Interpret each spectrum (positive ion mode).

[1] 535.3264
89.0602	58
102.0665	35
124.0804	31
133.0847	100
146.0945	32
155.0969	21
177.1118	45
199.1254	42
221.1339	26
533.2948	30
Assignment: Best ion formula, uncertain: C30H47O8+. Retention 223 s.

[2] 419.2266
125.0960	25 C8H13O+
157.0856	14 C8H13O3+
171.1012	18 C9H15O3+
213.1122	38 C12H13N4+
227.1286	69 C13H15N4+
231.1226	67
245.1356	95
383.2073	29 C21H27N4O3+
401.2158	100 C21H29N4O4+
417.2215	18
Assignment: Best ion formula, uncertain: C21H31N4O5+. This scan alone may not settle the call. Estimated probability 0.78. Retention 235 s.

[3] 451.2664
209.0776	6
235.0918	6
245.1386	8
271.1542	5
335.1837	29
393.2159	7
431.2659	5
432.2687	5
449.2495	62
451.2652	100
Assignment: Best ion formula, uncertain: C23H40NaO7+. Retention 233 s.

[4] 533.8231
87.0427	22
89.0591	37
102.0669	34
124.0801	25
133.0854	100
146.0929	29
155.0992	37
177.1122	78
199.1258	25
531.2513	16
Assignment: Fragments with one fitting formula: 133.0854 C6H13O3+, 89.0591 C4H9O2+. Retention 236 s.

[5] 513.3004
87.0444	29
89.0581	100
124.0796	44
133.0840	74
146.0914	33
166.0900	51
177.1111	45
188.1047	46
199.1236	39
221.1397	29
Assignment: Fragments with one fitting formula: 146.0914 C5H12N3O2+. Retention 220 s.

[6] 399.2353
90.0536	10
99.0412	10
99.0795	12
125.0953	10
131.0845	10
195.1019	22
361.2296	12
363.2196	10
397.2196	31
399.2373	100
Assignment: Fragments with one fitting formula: 131.0845 C10H11+, 125.0953 C8H13O+. Retention 230 s.

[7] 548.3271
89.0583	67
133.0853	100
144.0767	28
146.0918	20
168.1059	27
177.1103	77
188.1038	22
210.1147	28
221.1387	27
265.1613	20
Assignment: Fragments with one fitting formula: 146.0918 C5H12N3O2+, 133.0853 C6H13O3+. Retention 223 s.

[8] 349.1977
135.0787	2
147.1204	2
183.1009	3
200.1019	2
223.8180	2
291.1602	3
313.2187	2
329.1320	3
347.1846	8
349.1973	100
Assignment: Best ion formula, uncertain: C18H30NaO5+. This scan alone may not settle the call. Retention 233 s.

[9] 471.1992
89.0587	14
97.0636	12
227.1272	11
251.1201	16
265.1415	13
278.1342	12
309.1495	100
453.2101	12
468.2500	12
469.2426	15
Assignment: The ion is C26H31O8+. This scan alone may not settle the call. Retention 228 s.

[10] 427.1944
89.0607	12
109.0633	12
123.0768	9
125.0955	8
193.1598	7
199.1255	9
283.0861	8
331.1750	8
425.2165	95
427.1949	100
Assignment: Fragments with one fitting formula: 125.0955 C8H13O+. Retention 225 s.

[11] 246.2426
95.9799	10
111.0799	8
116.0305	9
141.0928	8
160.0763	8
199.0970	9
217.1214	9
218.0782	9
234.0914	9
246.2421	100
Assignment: Best ion formula, uncertain: C14H32NO2+. Retention 236 s.

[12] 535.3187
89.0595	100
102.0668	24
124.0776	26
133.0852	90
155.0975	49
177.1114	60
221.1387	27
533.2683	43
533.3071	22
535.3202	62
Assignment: Fragments with one fitting formula: 133.0852 C6H13O3+, 89.0595 C4H9O2+. Retention 222 s.

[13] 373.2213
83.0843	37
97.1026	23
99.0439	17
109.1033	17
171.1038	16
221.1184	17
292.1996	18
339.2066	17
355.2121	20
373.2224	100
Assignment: Best ion formula, uncertain: C19H33O7+. This scan alone may not settle the call. Retention 226 s.

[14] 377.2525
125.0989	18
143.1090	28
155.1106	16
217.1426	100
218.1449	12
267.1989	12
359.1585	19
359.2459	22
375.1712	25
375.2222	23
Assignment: Best ion formula, uncertain: C19H37O7+. This scan alone may not settle the call. Retention 228 s.

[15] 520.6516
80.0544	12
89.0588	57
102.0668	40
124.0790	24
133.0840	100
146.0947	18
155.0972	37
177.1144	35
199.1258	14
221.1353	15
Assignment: Fragments with one fitting formula: 89.0588 C4H9O2+. Retention 221 s.

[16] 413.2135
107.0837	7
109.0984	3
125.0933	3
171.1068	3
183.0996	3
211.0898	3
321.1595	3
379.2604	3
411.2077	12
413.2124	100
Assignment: No confident match or formula. Retention 225 s.

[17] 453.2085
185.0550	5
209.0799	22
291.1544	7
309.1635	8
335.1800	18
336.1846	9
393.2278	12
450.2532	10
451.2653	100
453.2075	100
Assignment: Best ion formula, uncertain: C21H34NaO9+. This ion alone may not settle the call. Retention 233 s.

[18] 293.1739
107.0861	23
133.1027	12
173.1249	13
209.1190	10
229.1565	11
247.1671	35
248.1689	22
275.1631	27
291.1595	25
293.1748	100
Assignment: Best ion formula, uncertain: C17H25O4+. Retention 220 s.

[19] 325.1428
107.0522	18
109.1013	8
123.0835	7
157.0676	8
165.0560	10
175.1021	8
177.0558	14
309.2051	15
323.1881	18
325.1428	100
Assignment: Best ion formula, uncertain: C20H21O4+. This scan alone may not settle the call. Retention 232 s.

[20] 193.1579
107.0858	11 C8H11+
119.0858	19 C9H11+
121.1028	8
133.0970	16
135.0433	14
135.1156	100 C10H15+
136.1202	14
139.0034	7
163.0715	9
175.1464	38 C13H19+
Assignment: Likely formula C13H20O ([M+H]+, ion C13H21O+). This scan alone may not settle the call. Estimated probability 0.74. Retention 222 s.
Chance of each structure for C13H20O [M+H]+: Ionone, CC(=O)C=CC1C(C)=CCCC1(C)C: 0.09 | 1-(3-methyl-6-prop-1-en-2-ylcyclohex-2-en-1-yl)propan-2-one, C=C(C)C1CCC(C)=CC1CC(C)=O: 0.05 | pseudoionone, CC(=O)C=CC=C(C)CCC=C(C)C: 0.03 | other: 0.83

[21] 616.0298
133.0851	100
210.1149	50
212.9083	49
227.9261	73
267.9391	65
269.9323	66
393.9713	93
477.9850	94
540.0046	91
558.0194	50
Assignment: Likely inorganic or metal-containing ion. Estimated probability 0.65. Retention 229 s.

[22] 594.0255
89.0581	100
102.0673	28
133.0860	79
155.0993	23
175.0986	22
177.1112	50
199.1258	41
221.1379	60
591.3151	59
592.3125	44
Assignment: Fragments with one fitting formula: 133.0860 C6H13O3+. Retention 228 s.

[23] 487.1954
133.0660	5
137.0565	4
153.0546	4 C8H9O3+
177.0555	10
178.0603	12
191.0697	4 C11H11O3+
325.1429	100 C20H21O4+
326.1471	23
485.2363	6
485.2819	7
Assignment: Best ion formula, uncertain: C26H31O9+. This scan alone may not settle the call. Estimated probability 0.84. Retention 233 s.

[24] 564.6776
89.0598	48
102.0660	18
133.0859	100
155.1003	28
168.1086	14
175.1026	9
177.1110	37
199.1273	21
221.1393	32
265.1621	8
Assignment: Fragments with one fitting formula: 133.0859 C6H13O3+, 89.0598 C4H9O2+. Retention 225 s.

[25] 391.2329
203.1243	10
213.1118	9 C11H17O4+
217.1429	14 C11H21O4+
227.1273	13 C12H19O4+
231.1208	22 C11H19O5+
245.1391	19
355.2118	19
373.2219	100 C19H33O7+
374.2229	14
389.1900	10
Assignment: Best ion formula, uncertain: C19H35O8+. This scan alone may not settle the call. Estimated probability 0.75. Retention 226 s.
Chance of each structure for C19H34O8 [M+H]+: CCC(CC(C)C(=O)OCC(O)COC(=O)CCCCCCO)C(=O)OC: 0.13 | other: 0.87

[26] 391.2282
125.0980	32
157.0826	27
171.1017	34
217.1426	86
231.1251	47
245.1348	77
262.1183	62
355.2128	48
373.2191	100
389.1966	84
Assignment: Best ion formula, uncertain: C20H33F2O5+. Retention 225 s.

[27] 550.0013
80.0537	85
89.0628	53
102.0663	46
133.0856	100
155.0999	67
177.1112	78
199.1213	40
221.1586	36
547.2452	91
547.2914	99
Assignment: Fragments with one fitting formula: 133.0856 C6H13O3+. Retention 225 s.

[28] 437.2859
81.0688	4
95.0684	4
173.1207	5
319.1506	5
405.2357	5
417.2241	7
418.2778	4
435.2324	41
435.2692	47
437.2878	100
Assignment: Fragments with one fitting formula: 81.0688 C6H9+. Retention 229 s.

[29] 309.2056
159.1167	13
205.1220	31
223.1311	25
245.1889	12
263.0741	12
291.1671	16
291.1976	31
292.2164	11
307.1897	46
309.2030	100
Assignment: The ion is C18H29O4+. Retention 232 s.

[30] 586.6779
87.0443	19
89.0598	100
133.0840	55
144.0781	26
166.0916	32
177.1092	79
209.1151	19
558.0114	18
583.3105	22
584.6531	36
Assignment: Fragments with one fitting formula: 89.0598 C4H9O2+, 87.0443 C4H7O2+. Retention 227 s.
